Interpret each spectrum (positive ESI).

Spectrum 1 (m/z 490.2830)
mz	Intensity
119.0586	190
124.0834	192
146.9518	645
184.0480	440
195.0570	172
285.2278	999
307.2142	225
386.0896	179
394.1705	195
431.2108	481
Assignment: Neutral losses: C3H9N to 431.2108. Retention time: 5.0 min.

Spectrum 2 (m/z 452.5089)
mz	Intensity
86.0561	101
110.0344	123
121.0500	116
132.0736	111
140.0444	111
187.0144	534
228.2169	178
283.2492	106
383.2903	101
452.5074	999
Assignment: By mass alone: 140.0444 C5H6N3O2+, 110.0344 C4H4N3O+. Retention time: 6.8 min.

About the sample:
Source: Homo sapiens
Mass spectrometer: maXis
Study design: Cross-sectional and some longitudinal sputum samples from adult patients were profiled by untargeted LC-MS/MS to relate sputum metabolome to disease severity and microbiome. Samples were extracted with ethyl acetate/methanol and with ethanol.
Run details: material: sputum; method: C18 reversed-phase, positive ESI, maXis qTOF
Dataset: Cross Sectional CF Sputum Samples
